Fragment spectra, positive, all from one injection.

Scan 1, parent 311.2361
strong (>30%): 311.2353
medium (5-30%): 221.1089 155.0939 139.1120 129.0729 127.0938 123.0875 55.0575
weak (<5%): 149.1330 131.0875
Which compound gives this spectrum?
Ion formula probably C20H32NaO+. Another ion of the same compound would help confirm this. tR 2.1 min.

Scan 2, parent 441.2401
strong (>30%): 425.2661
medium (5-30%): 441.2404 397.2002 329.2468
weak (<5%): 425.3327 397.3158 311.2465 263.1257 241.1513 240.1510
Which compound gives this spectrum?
Ion formula probably C25H38KO4+. Another ion of the same compound would help confirm this. Some main peaks are unassigned, so the spectrum may be mixed. tR 2.1 min.

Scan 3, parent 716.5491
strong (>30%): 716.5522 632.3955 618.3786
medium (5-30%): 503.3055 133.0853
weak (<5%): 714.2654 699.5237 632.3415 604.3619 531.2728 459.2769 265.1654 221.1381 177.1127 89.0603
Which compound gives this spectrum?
Ion C36H78NO12+, likely [M+NH4]+ of C36H74O12; structure open. tR 2.1 min.

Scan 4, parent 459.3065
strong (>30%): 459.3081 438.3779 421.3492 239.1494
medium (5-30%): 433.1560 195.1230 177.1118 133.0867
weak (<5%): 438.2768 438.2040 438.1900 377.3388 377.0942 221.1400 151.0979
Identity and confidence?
Ion formula probably C23H48KO6+. Another ion of the same compound would help confirm this. Some main peaks are unassigned, so the spectrum may be mixed. tR 2.1 min.

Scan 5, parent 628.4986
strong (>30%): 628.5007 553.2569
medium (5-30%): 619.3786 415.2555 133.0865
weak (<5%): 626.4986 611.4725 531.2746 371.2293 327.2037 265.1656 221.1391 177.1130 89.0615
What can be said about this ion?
Ion C32H70NO10+, likely [M+NH4]+ of C32H66O10; structure open. tR 2.2 min.

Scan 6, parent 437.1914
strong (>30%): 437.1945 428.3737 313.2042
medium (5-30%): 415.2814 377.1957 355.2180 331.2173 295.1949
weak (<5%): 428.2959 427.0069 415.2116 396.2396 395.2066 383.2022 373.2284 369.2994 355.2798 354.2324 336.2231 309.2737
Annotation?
Composition C24H30NaO6+; not identified further. Possibly formed in the source. Some main peaks are unassigned, so the spectrum may be mixed. tR 2.2 min.

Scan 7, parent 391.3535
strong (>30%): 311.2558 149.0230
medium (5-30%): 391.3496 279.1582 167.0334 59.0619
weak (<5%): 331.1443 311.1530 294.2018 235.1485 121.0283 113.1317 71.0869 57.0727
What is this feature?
Ion formula probably C21H47N2O4+. Another ion of the same compound would help confirm this. tR 2.3 min.

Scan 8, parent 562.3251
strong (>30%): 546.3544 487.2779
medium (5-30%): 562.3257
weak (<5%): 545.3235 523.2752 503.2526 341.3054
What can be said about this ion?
Ion formula probably C26H54KNO7P+. Another ion of the same compound would help confirm this. Some main peaks are unassigned, so the spectrum may be mixed. tR 2.3 min.

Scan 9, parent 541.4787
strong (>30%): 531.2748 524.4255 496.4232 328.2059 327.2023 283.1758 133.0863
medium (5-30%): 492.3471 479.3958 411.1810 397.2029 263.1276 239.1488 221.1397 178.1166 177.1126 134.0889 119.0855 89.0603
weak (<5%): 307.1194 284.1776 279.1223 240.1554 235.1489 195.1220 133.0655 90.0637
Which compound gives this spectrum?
Losses from the precursor: C2H7N to 496.4232. Small ions: 133.0863 C6H13O3+, 119.0855 C9H11+, 89.0603 C4H9O2+. Commonly read as 133.0863 (polyethylene glycol unit), though other structures fit. No confident formula. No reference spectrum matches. tR 2.4 min.

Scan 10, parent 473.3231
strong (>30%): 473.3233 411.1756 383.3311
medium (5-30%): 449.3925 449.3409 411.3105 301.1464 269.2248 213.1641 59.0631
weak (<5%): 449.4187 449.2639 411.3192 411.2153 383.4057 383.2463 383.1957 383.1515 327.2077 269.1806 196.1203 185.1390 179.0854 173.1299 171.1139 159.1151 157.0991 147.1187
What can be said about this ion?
Ion formula probably C24H50KO6+. Another ion of the same compound would help confirm this. tR 2.5 min.

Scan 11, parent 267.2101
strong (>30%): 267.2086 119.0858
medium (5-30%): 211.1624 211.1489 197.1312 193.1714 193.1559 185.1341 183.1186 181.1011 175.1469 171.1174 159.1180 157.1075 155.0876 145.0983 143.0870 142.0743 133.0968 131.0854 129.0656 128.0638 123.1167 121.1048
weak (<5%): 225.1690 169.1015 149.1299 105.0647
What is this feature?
Losses from the precursor: C4H8 to 211.1489. Small ions: 171.1174 C13H15+, 169.1015 C13H13+, 131.0854 C10H11+, 123.1167 C9H15+, 119.0858 C9H11+. No confident formula. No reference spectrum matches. tR 2.6 min.

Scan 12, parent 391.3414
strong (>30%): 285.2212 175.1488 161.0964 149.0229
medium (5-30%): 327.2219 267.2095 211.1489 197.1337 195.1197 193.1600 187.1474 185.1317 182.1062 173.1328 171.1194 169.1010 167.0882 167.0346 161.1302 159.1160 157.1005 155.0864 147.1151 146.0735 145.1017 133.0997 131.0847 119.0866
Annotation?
Composition C22H47O5+; not identified further. Another ion of the same compound would help confirm this. tR 2.6 min.

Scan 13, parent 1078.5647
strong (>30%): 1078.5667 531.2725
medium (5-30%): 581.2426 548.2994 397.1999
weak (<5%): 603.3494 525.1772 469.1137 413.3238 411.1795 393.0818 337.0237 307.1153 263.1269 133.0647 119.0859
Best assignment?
Ion formula probably C66H80NO12+. Another ion of the same compound would help confirm this. Some main peaks are unassigned, so the spectrum may be mixed. tR 2.6 min.

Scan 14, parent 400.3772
strong (>30%): 400.3785 [C24H50NO3+ (precursor)] 311.2945 [C20H39O2+ (loss of C4H11NO)]
medium (5-30%): 364.3411 347.3155 151.0964
weak (<5%): 383.3189 365.3441 351.2922 333.2785 88.1138
Identity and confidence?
Ion formula probably C24H50NO3+. tR 2.7 min.
Possible structures for C24H50NO3 [M]+ (probability): 0.17 2-hydroxyethyl-dimethyl-(2-octadecanoyloxyethyl)azanium, CCCCCCCCCCCCCCCCCC(=O)OCC[N+](C)(C)CCO; 0.83 something else

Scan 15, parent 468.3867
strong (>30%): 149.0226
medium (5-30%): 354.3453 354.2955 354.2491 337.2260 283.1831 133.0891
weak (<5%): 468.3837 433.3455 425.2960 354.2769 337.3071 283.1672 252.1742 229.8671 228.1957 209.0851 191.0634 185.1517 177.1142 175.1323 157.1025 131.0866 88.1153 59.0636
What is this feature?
Ion formula probably C24H54NO7+. This scan alone may not settle the call. tR 3.0 min.

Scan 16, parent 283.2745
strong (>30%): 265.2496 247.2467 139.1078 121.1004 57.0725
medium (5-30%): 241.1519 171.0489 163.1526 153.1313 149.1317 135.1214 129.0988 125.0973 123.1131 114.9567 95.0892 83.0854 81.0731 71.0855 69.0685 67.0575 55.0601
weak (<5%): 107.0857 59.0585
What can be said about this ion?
Small ions: 83.0854 C6H11+, 71.0855 C5H11+. No confident formula. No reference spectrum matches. tR 3.0 min.

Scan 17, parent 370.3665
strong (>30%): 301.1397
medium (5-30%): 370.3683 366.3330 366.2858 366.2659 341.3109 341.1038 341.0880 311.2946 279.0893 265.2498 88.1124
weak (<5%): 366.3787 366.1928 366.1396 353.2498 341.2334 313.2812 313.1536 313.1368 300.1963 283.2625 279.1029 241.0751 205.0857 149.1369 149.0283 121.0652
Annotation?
Ion formula probably C23H48NO2+. Some main peaks are unassigned, so the spectrum may be mixed. tR 3.0 min.

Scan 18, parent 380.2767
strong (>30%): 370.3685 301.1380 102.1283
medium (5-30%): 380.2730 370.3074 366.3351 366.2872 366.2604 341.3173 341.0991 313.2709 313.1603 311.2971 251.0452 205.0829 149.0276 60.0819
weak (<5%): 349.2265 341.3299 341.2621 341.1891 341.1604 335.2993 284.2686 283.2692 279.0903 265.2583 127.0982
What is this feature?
Ion formula probably C22H38NO4+. This scan alone may not settle the call. Some main peaks are unassigned, so the spectrum may be mixed. tR 3.0 min.

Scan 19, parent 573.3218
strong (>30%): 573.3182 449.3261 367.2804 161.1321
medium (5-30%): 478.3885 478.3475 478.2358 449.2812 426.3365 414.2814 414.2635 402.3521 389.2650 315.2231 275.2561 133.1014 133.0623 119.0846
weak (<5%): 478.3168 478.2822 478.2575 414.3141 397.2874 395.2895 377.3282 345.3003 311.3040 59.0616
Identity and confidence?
Small ions: 161.1321 C12H17+, 133.1014 C10H13+. No confident formula. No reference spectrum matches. tR 3.1 min.

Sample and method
Organism: Mus musculus
Material: retinal tissue
Genotype: wild type
Time: 1 year old
Title: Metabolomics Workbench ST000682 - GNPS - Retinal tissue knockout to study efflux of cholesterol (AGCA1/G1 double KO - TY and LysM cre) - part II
